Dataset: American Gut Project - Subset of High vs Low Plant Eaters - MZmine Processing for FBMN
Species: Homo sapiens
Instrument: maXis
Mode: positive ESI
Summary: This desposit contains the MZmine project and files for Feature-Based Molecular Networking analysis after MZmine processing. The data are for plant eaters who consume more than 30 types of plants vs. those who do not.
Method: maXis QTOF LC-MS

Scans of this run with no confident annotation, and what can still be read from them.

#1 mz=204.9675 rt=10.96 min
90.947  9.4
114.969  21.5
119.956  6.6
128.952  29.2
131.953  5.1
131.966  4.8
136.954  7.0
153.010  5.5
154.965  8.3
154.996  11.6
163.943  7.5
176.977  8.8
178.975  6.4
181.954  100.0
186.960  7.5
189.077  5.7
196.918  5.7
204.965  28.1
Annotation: Reads as inorganic or metal-containing ion. (p = 0.80)

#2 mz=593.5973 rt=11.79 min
117.093  3.2
118.102  2.5
125.149  2.6
233.177  2.0
234.179  2.2
282.296  2.2
299.306  3.3
306.245  2.1
309.325  24.0
310.311  100.0 [C20H40NO+]
311.315  28.7
312.310  2.6
327.340  17.3 [C20H43N2O+]
328.338  5.0
376.822  2.0
575.596  2.4
593.600  39.8 [C38H77N2O2+ precursor]
Annotation: Ion formula probably C38H77N2O2+. This spectrum alone may not be enough to confirm it. (p = 0.57).
Structure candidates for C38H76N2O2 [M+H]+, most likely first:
  CCCCCCCCCCCCCCCCCC(=O)NCCNC(=O)CCCCCCCCCCCCCCCCC, p=39%
  not listed, p=61%

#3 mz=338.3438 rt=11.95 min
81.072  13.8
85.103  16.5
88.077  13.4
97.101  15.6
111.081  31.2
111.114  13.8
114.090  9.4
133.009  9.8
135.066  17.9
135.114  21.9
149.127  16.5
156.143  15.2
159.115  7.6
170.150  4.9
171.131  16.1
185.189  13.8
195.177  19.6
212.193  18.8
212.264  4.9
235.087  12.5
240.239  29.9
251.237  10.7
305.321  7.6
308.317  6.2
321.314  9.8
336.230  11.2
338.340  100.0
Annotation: Fragments with one fitting formula: 111.081 C7H11O+, 97.101 C7H13+, 88.077 C4H10NO+.

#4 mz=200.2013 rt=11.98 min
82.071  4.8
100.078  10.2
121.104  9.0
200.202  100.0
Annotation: The ion is C12H26NO+.

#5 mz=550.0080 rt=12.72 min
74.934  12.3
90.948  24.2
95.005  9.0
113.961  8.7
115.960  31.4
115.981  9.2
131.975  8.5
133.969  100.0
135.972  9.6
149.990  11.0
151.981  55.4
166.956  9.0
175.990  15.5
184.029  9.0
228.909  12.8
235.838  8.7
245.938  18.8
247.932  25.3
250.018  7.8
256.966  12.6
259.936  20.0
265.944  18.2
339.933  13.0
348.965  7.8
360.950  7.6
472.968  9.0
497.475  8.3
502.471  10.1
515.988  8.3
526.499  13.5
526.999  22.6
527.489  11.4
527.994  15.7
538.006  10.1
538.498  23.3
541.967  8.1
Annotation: Reads as inorganic or metal-containing ion. (p = 0.65)

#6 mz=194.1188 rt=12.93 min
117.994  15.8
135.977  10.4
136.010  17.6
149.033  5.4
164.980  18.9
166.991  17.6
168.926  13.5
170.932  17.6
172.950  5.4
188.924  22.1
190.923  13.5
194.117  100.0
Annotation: Ion formula probably C11H16NO2+. A better scan would help confirm this. Much of the strong signal is not assigned to this ion.
